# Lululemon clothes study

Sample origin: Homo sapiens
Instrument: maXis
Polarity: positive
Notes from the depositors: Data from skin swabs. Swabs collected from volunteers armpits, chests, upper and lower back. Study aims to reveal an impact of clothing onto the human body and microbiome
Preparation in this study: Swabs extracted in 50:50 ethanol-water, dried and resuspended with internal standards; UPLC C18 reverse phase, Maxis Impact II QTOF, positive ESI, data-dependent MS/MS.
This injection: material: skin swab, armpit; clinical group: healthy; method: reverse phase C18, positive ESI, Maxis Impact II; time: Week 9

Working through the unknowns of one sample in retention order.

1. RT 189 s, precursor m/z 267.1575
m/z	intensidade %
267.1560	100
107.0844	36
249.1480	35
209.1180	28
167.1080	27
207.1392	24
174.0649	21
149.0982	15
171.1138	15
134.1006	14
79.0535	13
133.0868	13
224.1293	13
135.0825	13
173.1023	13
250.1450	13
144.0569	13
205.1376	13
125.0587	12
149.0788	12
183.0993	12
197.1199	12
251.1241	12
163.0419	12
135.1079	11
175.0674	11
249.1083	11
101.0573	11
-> Tentative composition C15H23O4+.

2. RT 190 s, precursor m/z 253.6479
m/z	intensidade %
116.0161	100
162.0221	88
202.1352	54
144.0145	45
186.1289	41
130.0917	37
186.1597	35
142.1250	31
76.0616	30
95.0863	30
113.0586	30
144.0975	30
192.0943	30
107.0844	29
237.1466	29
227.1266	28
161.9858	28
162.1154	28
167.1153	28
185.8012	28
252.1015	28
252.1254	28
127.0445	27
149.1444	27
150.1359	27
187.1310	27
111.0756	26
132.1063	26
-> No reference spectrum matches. No formula scored well.

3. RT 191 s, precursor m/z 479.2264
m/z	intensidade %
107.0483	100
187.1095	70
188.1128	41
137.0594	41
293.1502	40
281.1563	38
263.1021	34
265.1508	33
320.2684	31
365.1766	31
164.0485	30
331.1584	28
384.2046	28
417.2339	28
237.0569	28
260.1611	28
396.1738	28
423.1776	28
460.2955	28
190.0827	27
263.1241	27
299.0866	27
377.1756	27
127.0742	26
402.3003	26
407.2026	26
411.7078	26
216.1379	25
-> Tentative composition C25H35O9+. A better scan would help confirm this.

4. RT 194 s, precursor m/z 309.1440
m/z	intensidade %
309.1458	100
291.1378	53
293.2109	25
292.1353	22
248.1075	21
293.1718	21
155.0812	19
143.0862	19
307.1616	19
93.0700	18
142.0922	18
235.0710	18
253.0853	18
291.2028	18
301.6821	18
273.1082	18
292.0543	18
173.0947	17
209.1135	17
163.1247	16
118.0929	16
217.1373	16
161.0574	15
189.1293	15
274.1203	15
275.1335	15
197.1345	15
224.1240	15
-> Tentative composition C15H21N2O5+. A better scan would help confirm this.

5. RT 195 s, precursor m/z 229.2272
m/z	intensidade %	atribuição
229.2280	100	precursor
184.1701	78	C11H22NO+ (loss of C2H7N)
185.1705	9
86.0953	4	C5H12N+
127.1104	3
122.0842	3
117.0515	2
153.0899	2
88.0764	2
147.0799	2
185.1478	2
86.0270	2
213.1200	2
99.0457	1
195.1069	1
128.1156	1
192.1501	1
149.0622	1
205.0755	1
185.2050	1
211.0986	1
184.0118	1
-> C13H29N2O+; most likely C13H28N2O as [M+H]+. No structure assigned. A better scan would help confirm this. Estimated probability 0.85.
Possible structures for C13H28N2O [M+H]+ (probability): N-[3-(dimethylamino)propyl]octanamide, CCCCCCCC(=O)NCCCN(C)C, p=0.25 | N-[2-(dimethylamino)ethyl]nonanamide, CCCCCCCCC(=O)NCCN(C)C, p=0.20 | other, p=0.55

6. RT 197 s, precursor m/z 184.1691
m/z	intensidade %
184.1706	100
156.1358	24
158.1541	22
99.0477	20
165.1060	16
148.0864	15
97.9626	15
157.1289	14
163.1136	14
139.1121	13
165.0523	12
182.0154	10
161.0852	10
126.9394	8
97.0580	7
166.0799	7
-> Tentative composition C11H22NO+. A better scan would help confirm this.

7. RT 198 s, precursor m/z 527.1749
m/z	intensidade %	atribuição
181.0491	100	C9H9O4+
343.1038	22	C15H19O9+
185.0787	21	C9H13O4+
199.0624	13	C9H11O5+
182.0517	11
344.1138	9
153.0591	7
325.0950	7	C15H17O8+
154.0634	7
235.1361	6
283.0805	6	C13H15O7+
525.2776	6
321.1882	5
303.1225	5	C17H19O5+
263.1279	5	C15H19O4+
324.9933	5
177.1000	5
225.1088	5
343.1623	5
473.2627	5
326.0941	4
461.2055	4
319.1511	4	C18H23O5+
97.0658	4	C6H9O+
103.0432	4
200.0664	4
520.7131	4
140.0508	4
-> C24H31O13+; most likely C24H30O13 as [M+H]+. No structure assigned. Estimated probability 0.84.
Possible structures for C24H30O13 [M+H]+ (probability): COc1cc(C(=O)OCC2OC(Oc3cc(OC)c(OC)c(OC)c3)C(O)C(O)C2O)cc(OC)c1O, p=0.29 | COc1cc(C(=O)OCC2OC(Oc3cc(OC)c(OC)c(OC)c3)C(O)C(O)C2O)cc(O)c1OC (in silico), p=0.03 | other, p=0.68

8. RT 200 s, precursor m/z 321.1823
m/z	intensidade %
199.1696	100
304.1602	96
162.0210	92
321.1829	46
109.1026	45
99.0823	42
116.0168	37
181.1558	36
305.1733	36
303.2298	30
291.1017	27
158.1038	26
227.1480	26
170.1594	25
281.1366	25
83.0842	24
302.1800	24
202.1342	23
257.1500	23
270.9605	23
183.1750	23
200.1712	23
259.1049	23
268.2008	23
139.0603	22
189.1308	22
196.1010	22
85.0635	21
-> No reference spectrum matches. No formula scored well. By mass alone: 109.1026 C8H13+, 99.0823 C6H11O+, 83.0842 C6H11+.

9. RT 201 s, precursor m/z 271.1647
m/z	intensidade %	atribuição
129.0663	100	C5H9N2O2+
271.1646	57	precursor
130.0500	57	C5H8NO3+
253.1559	28	C13H21N2O3+ (loss of H2O)
125.0972	24	C8H13O+
97.1013	20	C7H13+
147.0779	20	C5H11N2O3+
139.0502	18	C6H7N2O2+
254.1375	18	C13H20NO4+ (loss of NH3)
137.1311	15	C10H17+
95.0612	15	C5H7N2+
138.0233	14
178.0818	14
253.1781	12
142.1246	10	C8H16NO+
208.1352	10	C12H18NO2+ (loss of CH5NO2)
254.1664	10
97.0598	10
121.0403	10	C6H5N2O+
147.0620	10
162.1027	9
93.0679	9
131.0528	9
85.0248	9
98.1104	9
95.0864	8	C7H11+
148.0595	8	C5H10NO4+
256.1546	8
-> C13H23N2O4+; most likely C13H22N2O4 as [M+H]+. No structure assigned. Estimated probability 0.81.

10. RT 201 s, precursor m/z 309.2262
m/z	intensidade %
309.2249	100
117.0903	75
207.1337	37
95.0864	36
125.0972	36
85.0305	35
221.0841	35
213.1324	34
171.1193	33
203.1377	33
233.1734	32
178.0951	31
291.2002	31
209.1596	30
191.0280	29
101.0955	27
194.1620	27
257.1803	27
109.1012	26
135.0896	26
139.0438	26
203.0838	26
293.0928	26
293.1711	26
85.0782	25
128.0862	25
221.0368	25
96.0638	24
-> Ion formula C15H33O6+; adduct and structure open. A better scan would help confirm this. Some main peaks are unassigned, so the spectrum may be mixed.

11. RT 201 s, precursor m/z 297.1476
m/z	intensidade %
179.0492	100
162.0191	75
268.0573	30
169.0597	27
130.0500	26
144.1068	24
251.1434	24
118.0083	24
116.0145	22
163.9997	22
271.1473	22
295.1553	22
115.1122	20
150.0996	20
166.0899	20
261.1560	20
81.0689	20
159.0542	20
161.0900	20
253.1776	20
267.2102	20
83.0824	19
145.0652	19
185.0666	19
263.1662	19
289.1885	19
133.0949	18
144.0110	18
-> Tentative composition C19H21O3+. A better scan would help confirm this. Some main peaks are unassigned, so the spectrum may be mixed.

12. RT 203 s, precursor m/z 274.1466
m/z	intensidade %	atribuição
130.0515	100	C5H8NO3+
138.0222	83	C3H8NO3S+
137.1344	57	C10H17+
147.0731	42
81.0703	38	C6H9+
144.1023	36	C7H14NO2+
129.0645	32
256.1541	29
82.0724	23
116.0713	20	C5H10NO2+
148.0629	20
120.9917	19
187.1065	19
197.1590	19
257.2007	19
127.1142	18
137.9912	18
139.0459	18
199.0511	18
107.0865	18	C8H11+
119.0901	18	C6H15S+
95.0999	17
201.0424	17
214.0867	17
259.1366	17
102.9823	15
147.0433	15	C9H7O2+
93.0722	15
-> C13H24NO3S+; most likely C13H23NO3S as [M+H]+. No structure assigned. A better scan would help confirm this. Estimated probability 0.92.
Possible structures for C13H23NO3S [M+H]+ (probability): CC1(C)C2CCC1(C)C(NC(=O)CS(C)(=O)=O)C2 (in silico), p=0.13 | other, p=0.87

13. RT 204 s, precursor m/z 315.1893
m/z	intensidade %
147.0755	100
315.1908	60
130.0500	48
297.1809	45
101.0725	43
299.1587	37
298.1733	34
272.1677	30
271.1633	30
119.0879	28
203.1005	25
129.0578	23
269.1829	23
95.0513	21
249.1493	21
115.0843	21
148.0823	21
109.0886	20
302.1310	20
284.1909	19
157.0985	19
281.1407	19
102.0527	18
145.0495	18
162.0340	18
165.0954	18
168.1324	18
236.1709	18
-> Tentative composition C18H28NaO3+. This ion alone may not settle the call. Some main peaks are unassigned, so the spectrum may be mixed.

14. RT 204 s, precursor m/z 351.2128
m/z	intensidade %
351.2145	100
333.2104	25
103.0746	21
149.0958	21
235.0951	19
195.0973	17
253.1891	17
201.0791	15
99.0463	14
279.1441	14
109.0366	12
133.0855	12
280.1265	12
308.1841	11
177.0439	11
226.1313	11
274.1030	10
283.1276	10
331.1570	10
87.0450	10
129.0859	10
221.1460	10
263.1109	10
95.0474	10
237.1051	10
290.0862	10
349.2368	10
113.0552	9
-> Tentative composition C20H31O5+. A better scan would help confirm this.

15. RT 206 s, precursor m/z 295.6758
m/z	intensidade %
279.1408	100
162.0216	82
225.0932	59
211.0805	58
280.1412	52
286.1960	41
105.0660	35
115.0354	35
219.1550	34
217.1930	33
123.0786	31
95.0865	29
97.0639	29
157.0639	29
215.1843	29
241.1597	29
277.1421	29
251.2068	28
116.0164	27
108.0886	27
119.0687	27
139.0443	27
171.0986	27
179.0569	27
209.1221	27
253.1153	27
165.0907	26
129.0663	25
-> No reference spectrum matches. No formula scored well. By mass alone: 95.0865 C7H11+.

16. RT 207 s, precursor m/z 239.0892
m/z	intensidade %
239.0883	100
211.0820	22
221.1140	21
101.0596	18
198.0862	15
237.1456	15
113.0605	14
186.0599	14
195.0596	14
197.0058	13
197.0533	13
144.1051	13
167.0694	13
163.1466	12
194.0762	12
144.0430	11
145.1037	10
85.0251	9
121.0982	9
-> Tentative composition C10H16NaO5+. This ion alone may not settle the call.

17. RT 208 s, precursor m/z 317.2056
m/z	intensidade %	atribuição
317.2035	100	precursor
130.0478	64
158.0822	62	C7H12NO3+
282.1689	54	C15H24NO4+ (loss of H2O + NH3)
129.0645	53	C5H9N2O2+
147.0769	36	C5H11N2O3+
187.1152	35
281.1870	29	C15H25N2O3+ (loss of 2 H2O)
283.1470	26
283.1754	24
99.0438	22	C5H7O2+
163.1136	22	C11H15O+
200.0785	22
229.0552	21
227.1283	20	C12H19O4+ (loss of C3H10N2O)
149.0580	20	C9H9O2+
175.1014	20
237.1119	19
240.1113	19
253.1486	19
263.1666	19
299.1952	19	C15H27N2O4+ (loss of H2O)
300.2013	19
107.0499	18	C7H7O+
108.0514	18
241.0792	18
142.1301	18
159.0814	18	C11H11O+
-> Tentative composition C15H29N2O5+. A better scan would help confirm this. Estimated probability 0.85.

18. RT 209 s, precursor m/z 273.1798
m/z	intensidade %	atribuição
130.0508	100	C5H8NO3+
273.1792	62	precursor
147.0766	53	C5H11N2O3+
127.1103	24	C8H15O+
129.0673	23	C5H9N2O2+
256.1535	21	C13H22NO4+ (loss of NH3)
144.1363	11
257.1510	10	C12H21N2O4+ (loss of CH4)
191.1161	9	C11H15N2O+ (loss of C2H10O3)
84.0420	9
149.0985	9
126.8810	8
131.0553	8
255.1305	8
83.0642	7
149.0572	7	C4H9N2O4+
182.0717	7
233.1054	7
255.1656	7
101.0679	7
102.0750	6
173.1993	6	C10H25N2+ (loss of C3O4)
129.0368	6
193.0786	6
102.0570	6
229.1363	6
139.0498	6	C6H7N2O2+
173.0473	6
-> Likely N-octanoylglutamine, CCCCCCCC(=O)NC(CCC(N)=O)C(=O)O or a close isomer (C13H24N2O4, [M+H]+). Estimated probability 0.75.
Possible structures for C13H24N2O4 [M+H]+ (probability): N-octanoylglutamine, CCCCCCCC(=O)NC(CCC(N)=O)C(=O)O, p=0.41 | other, p=0.59

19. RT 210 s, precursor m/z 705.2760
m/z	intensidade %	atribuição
181.0502	100	C9H9O4+
199.0592	23	C9H11O5+
343.1019	23	C15H19O9+
182.0533	17
221.1189	16	C13H17O3+
343.1447	13	C27H19+
345.1655	10	C27H21+
295.1343	10	C19H19O3+
365.1945	9
409.2038	9
327.1618	8
183.0547	7
490.6666	7
427.1888	7
219.1005	7	C13H15O3+
355.6769	7
241.1551	6
359.1482	6	C20H23O6+
191.0693	6	C11H11O3+
274.1891	6
237.1147	6	C13H17O4+
413.2359	6
142.0255	6
186.0867	6
339.1527	6
351.1544	6
137.0613	6	C8H9O2+
164.0813	6
-> C35H45O15+; most likely C35H44O15 as [M+H]+. No structure assigned. A better scan would help confirm this. Estimated probability 0.91.
Possible structures for C35H44O15 [M+H]+ (probability): COc1cc(CC(CO)C(CO)Cc2ccc(OC3OC(COC(=O)c4cc(OC)c(O)c(OC)c4)C(O)C(O)C3O)c(OC)c2)ccc1O (in silico), p=0.14 | other, p=0.86
